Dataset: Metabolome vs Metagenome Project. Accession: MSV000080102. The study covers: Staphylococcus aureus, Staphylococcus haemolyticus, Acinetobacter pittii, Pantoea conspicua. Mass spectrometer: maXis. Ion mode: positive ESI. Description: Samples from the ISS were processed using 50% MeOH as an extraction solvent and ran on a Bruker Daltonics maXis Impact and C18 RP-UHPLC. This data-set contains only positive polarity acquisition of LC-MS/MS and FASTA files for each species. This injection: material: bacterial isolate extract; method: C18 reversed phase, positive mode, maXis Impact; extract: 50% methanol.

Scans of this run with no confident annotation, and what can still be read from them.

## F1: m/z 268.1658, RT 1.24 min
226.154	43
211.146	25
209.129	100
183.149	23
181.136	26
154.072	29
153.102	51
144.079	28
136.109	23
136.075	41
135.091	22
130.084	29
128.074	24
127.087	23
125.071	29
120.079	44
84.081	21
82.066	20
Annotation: Mass differences fit C2H2O to 226.154. Fragments with one fitting formula: 135.091 C8H11N2+, 125.071 C6H9N2O+, 84.081 C5H10N+. Possible markers: 84.081 (lysine or pipecolate immonium).

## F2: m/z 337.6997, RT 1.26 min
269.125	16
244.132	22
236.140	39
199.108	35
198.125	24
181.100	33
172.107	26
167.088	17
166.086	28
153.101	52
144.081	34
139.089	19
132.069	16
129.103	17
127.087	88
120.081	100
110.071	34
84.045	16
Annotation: Fragments with one fitting formula: 127.087 C6H11N2O+, 120.081 C8H10N+, 110.071 C5H8N3+, 84.045 C4H6NO+. Possible markers: 120.081 (phenylalanine immonium), 110.071 (histidine immonium), 84.045 (glutamate or glutamine fragment).

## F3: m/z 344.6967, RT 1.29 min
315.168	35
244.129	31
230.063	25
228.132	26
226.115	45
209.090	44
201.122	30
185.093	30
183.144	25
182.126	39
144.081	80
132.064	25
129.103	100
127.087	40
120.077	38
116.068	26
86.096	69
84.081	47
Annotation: Fragments with one fitting formula: 144.081 C10H10N+, 129.103 C6H13N2O+, 86.096 C5H12N+, 84.081 C5H10N+. Possible markers: 86.096 (leucine or isoleucine immonium), 84.081 (lysine or pipecolate immonium).

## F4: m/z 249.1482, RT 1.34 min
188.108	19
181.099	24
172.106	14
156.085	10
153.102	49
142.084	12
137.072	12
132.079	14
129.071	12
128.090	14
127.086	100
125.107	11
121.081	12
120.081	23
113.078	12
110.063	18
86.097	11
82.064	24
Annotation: Fragments with one fitting formula: 125.107 C7H13N2+, 86.097 C5H12N+.

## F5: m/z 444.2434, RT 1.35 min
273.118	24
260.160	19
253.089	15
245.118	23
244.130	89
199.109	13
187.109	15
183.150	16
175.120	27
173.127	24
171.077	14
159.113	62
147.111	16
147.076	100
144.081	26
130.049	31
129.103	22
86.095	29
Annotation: C19H34N5O7+; most likely C19H33N5O7 as [M+H]+. No structure assigned. A better scan would help confirm this.
Peak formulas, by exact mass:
129.103 C6H13N2O+
130.049 C5H8NO3+
144.081 C10H10N+
147.076 C5H11N2O3+
159.113 C7H15N2O2+
171.077 C7H11N2O3+
187.109 C8H15N2O3+
199.109 C9H15N2O3+
244.130 C10H18N3O4+
260.160 C11H22N3O4+
273.118 C10H17N4O5+

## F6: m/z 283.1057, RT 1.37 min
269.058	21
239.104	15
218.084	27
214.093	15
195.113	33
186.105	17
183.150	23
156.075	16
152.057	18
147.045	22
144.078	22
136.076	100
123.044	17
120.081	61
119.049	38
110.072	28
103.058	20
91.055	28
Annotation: [M+Na]+ of C14H16N2O3; probably cyclo(tyrosyl-prolyl), O=C1NC(Cc2ccc(O)cc2)C(=O)N2CCCC12 or a near isomer. This ion alone may not settle the call.
Peak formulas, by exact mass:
91.055 C7H7+
119.049 C8H7O+
120.081 C8H10N+
123.044 C7H7O2+
136.076 C8H10NO+
144.078 C8H11NNa+
152.057 C7H8N2O2+•
195.113 C10H15N2O2+

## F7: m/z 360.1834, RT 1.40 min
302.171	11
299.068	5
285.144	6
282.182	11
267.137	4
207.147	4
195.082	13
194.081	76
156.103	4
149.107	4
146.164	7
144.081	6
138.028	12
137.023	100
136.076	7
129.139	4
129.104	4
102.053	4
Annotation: Fragments with one fitting formula: 146.164 C7H20N3+, 144.081 C10H10N+, 136.076 C8H10NO+.

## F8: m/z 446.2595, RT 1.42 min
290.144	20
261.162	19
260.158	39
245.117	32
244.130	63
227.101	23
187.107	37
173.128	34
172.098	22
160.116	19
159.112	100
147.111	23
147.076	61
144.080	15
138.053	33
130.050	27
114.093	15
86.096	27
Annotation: Fragments with one fitting formula: 147.076 C5H11N2O3+, 130.050 C5H8NO3+, 86.096 C5H12N+. Possible markers: 86.096 (leucine or isoleucine immonium).

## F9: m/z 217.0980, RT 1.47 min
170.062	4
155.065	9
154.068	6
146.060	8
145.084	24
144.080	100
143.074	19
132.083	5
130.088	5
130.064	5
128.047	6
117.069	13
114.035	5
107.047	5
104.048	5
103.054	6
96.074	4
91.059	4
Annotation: Tentative composition C12H13N2O2+.
Peak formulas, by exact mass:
103.054 C8H7+
117.069 C9H9+
144.080 C10H10N+
146.060 C9H8NO+

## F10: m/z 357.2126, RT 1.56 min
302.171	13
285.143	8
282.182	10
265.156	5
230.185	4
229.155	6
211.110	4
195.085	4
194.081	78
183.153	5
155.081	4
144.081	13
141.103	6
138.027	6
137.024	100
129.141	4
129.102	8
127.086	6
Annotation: Tentative composition C16H29N4O5+. This spectrum alone may not be enough to confirm it.
Peak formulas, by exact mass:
127.086 C6H11N2O+
129.102 C6H13N2O+
137.024 C7H5O3+
144.081 C10H10N+
155.081 C7H11N2O2+
194.081 C10H12NO3+
229.155 C11H21N2O3+
282.182 C14H24N3O3+
285.143 C13H21N2O5+
302.171 C13H24N3O5+

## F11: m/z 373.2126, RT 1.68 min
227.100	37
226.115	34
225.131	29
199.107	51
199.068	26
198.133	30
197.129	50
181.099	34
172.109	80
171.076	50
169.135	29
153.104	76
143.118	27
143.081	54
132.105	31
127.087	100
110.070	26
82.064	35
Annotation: Fragments with one fitting formula: 171.076 C7H11N2O3+, 143.118 C7H15N2O+, 127.087 C6H11N2O+.

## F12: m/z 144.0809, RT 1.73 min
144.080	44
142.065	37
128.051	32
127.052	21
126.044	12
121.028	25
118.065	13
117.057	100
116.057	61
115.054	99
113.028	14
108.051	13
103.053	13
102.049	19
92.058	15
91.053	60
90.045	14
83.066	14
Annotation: Composition C10H10N+; not identified further. This ion alone may not settle the call.

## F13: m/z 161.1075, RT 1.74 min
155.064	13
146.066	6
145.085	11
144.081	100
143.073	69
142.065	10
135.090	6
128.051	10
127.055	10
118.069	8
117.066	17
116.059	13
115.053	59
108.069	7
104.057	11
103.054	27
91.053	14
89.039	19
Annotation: Likely Tryptamine, NCCc1c[nH]c2ccccc12 (C10H12N2, [M+H]+). Class: Indoles and derivatives.
Chance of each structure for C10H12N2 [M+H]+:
80% Tryptamine, NCCc1c[nH]c2ccccc12
20% something else
Peak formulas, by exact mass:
89.039 C7H5+
91.053 C7H7+
103.054 C8H7+
115.053 C9H7+
143.073 C10H9N+•
144.081 C10H10N+

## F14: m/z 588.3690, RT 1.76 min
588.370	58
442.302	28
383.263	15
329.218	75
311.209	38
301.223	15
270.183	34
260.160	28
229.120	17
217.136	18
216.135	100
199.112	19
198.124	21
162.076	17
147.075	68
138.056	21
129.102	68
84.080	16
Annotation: Fragments with one fitting formula: 129.102 C6H13N2O+, 84.080 C5H10N+. Possible markers: 84.080 (lysine or pipecolate immonium).

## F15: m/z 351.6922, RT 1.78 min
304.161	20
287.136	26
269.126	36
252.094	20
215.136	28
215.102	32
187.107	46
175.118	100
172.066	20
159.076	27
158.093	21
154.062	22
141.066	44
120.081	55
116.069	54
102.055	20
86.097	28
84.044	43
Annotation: Fragments with one fitting formula: 120.081 C8H10N+, 102.055 C4H8NO2+, 86.097 C5H12N+, 84.044 C4H6NO+. Possible markers: 120.081 (phenylalanine immonium), 86.097 (leucine or isoleucine immonium), 84.044 (glutamate or glutamine fragment).

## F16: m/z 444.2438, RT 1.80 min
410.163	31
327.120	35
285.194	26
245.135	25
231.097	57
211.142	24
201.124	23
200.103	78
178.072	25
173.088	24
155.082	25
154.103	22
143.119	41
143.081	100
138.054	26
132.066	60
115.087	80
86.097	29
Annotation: Tentative composition C19H34N5O7+. This spectrum alone may not be enough to confirm it.
Peak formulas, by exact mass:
86.097 C5H12N+
115.087 C5H11N2O+
132.066 C5H10NO3+
138.054 C5H6N4O+•
143.081 C6H11N2O2+
143.119 C7H15N2O+
155.082 C7H11N2O2+
200.103 C8H14N3O3+
201.124 C9H17N2O3+
211.142 C9H17N5O+•
231.097 C9H15N2O5+
327.120 C14H19N2O7+

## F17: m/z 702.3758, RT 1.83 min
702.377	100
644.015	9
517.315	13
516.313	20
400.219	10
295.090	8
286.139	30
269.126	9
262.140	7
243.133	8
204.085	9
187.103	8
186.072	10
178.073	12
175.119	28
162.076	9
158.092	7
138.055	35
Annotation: Fragments with one fitting formula: 158.092 C6H12N3O2+, 138.055 C7H8NO2+.

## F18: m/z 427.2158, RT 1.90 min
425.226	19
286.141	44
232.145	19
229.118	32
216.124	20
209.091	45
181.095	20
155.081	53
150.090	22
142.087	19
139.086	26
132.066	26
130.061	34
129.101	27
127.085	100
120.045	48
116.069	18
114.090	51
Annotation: Fragments with one fitting formula: 142.087 C7H12NO2+, 132.066 C5H10NO3+.

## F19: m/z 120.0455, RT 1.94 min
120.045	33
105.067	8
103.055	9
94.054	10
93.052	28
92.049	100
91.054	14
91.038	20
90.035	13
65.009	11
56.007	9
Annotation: Tentative composition C7H6NO+.
Peak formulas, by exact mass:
92.049 C6H6N+
120.045 precursor

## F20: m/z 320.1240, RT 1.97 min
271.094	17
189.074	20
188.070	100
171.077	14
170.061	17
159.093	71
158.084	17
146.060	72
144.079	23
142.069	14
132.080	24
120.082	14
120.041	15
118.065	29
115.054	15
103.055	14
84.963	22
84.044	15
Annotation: C15H18N3O5+; most likely C15H17N3O5 as [M+H]+. No structure assigned. Class: Carboxylic acids and derivatives.
Chance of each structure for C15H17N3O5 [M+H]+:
21% O=C(CCC(=O)NC(Cc1c[nH]c2ccccc12)C(=O)O)NO
9% Tryptophyl-Aspartate, NC(Cc1c[nH]c2ccccc12)C(=O)NC(CC(=O)O)C(=O)O
7% COC(=O)NCC(=O)NC(Cc1c[nH]c2ccccc12)C(=O)O
6% aspartyltryptophan, NC(CC(=O)O)C(=O)NC(Cc1c[nH]c2ccccc12)C(=O)O
6% NC(CC(=O)NC(Cc1c[nH]c2ccccc12)C(=O)O)C(=O)O
51% something else
Peak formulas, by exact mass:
84.044 C4H6NO+
115.054 C9H7+
118.065 C8H8N+
120.082 C8H10N+
132.080 C9H10N+
146.060 C9H8NO+
158.084 C10H10N2+•
170.061 C11H8NO+
171.077 C7H11N2O3+
188.070 C11H10NO2+
271.094 C14H13N3O3+•

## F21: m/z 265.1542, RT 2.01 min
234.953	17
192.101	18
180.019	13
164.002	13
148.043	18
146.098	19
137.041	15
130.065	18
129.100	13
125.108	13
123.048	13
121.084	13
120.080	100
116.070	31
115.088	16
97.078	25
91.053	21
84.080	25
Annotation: Tentative composition C14H21N2O3+. Much of the strong signal is not assigned to this ion.

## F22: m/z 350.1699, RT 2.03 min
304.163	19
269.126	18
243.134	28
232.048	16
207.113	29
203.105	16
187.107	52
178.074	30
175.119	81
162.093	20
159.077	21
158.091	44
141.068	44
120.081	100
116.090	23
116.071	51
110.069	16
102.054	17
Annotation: Mass differences fit CH2O2 to 304.163. Fragments with one fitting formula: 158.091 C6H12N3O2+, 120.081 C8H10N+, 116.071 C5H10NO2+, 102.054 C4H8NO2+. Possible markers: 120.081 (phenylalanine immonium). Tentative formulas, best first: C17H24N3O5+ 0.39.

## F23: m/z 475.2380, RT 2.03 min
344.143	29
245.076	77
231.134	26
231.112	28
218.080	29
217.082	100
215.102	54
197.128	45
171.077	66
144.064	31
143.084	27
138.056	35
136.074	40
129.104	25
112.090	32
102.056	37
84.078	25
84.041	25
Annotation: Fragments with one fitting formula: 138.056 C7H8NO2+, 102.056 C4H8NO2+.

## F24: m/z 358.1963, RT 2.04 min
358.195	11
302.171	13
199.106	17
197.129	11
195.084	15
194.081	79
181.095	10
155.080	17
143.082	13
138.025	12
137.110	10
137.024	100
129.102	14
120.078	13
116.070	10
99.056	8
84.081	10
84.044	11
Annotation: Fragments with one fitting formula: 116.070 C5H10NO2+, 84.081 C5H10N+, 84.044 C4H6NO+.

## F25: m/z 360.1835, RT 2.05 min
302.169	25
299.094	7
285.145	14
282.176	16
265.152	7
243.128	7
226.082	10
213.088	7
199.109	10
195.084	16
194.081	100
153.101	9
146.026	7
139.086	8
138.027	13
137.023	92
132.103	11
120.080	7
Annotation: Fragments with one fitting formula: 132.103 C6H14NO2+, 120.080 C8H10N+.
